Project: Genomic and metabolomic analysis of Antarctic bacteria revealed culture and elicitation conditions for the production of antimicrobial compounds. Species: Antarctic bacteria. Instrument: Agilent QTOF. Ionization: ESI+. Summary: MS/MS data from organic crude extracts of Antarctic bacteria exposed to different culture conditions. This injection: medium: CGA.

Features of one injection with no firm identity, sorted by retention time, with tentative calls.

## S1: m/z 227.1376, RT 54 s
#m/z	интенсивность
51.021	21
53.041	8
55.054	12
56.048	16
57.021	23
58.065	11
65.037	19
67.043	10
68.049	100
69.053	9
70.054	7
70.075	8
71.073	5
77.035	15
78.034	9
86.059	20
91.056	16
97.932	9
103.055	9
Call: C11H19N2O3+; most likely C11H18N2O3 as [M+H]+. No structure assigned. A better scan would help confirm this. Confidence 0.91.
Structure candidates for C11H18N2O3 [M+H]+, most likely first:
  CC(C)CC1NC(=O)C2C(O)CCN2C1=O 0.09
  cyclo(L-Leu-L-4-Hyp), CC(C)CC1NC(=O)C2CC(O)CN2C1=O 0.08
  CCC(C)C1NC(=O)C2C(O)CCN2C1=O 0.06
  CCC(C)C1NC(=O)C2CC(O)CN2C1=O 0.03
  other 0.74
Annotated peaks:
  51.021: C4H3+ (loss of C7H16N2O3)
  55.054: C4H7+ (loss of C7H12N2O3)
  56.048: C3H6N+ (loss of C8H13NO3)
  58.065: C3H8N+ (loss of C8H11NO3)
  65.037: C5H5+ (loss of C6H14N2O3)
  68.049: C4H6N+ (loss of C7H13NO3)
  78.034: C5H4N+ (loss of C6H15NO3)
  86.059: C4H8NO+ (loss of C7H11NO2)
  103.055: C8H7+ (loss of C3H12N2O3)

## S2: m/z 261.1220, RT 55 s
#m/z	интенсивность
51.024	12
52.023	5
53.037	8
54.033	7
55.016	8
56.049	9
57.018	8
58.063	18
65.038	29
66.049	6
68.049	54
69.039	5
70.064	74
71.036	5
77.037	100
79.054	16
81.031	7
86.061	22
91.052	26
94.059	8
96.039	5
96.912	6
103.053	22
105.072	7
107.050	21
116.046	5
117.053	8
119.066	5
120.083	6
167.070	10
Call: Tentatively cyclo(tyrosyl-prolyl), O=C1NC(Cc2ccc(O)cc2)C(=O)N2CCCC12 or a related isomer (C14H16N2O3, [M+H]+). Likely class: Carboxylic acids and derivatives. Confidence 0.63.
Structure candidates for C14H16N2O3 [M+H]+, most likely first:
  cyclo(tyrosyl-prolyl), O=C1NC(Cc2ccc(O)cc2)C(=O)N2CCCC12 0.63
  O=C1C2CCCN2C(=O)C(Cc2ccccc2)N1O (in silico) 0.03
  other 0.34
Annotated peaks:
  51.024: C4H3+
  53.037: C4H5+
  54.033: C3H4N+
  56.049: C3H6N+
  65.038: C5H5+ (loss of C9H12N2O3)
  68.049: C4H6N+ (loss of C10H11NO3)
  70.064: C4H8N+ (loss of C10H9NO3)
  77.037: C6H5+ (loss of C8H12N2O3)
  79.054: C6H7+ (loss of C8H10N2O3)
  86.061: C4H8NO+ (loss of C10H9NO2)
  91.052: C7H7+ (loss of C7H10N2O3)
  103.053: C8H7+ (loss of C6H10N2O3)
  107.050: C7H7O+ (loss of C7H10N2O2)
  117.053: C5H9O3+ (loss of C9H8N2)
  167.070: C9H11O3+ (loss of C5H6N2)

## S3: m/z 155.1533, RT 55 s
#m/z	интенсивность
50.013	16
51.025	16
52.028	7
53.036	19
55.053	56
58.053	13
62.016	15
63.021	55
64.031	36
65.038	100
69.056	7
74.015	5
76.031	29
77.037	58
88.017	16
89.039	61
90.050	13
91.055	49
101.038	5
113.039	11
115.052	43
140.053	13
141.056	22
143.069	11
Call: The ion is C9H19N2+. A better scan would help confirm this. Some main peaks are unassigned, so the spectrum may be mixed.

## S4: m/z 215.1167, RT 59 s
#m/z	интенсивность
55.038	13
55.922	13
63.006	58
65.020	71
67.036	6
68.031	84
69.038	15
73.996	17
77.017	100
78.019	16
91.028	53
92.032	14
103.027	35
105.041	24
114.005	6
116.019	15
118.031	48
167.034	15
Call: Ion formula probably C13H15N2O+. A better scan would help confirm this. Some main peaks are unassigned, so the spectrum may be mixed.

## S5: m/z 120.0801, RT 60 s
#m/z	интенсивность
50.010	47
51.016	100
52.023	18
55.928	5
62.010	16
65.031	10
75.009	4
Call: Ion formula probably C8H10N+. Some main peaks are unassigned, so the spectrum may be mixed.

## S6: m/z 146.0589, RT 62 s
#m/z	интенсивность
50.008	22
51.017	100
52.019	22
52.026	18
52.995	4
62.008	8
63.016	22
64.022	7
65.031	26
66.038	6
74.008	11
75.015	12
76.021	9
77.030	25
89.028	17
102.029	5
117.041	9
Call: The ion is C9H8NO+. Some main peaks are unassigned, so the spectrum may be mixed.

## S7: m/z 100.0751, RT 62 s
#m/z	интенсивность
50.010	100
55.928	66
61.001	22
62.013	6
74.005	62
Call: The ion is C5H10NO+. Some main peaks are unassigned, so the spectrum may be mixed.

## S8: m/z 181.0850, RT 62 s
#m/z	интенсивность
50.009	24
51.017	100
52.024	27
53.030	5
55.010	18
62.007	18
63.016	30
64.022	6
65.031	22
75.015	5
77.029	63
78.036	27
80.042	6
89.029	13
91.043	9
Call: Ion formula probably C10H13O3+. Some main peaks are unassigned, so the spectrum may be mixed.
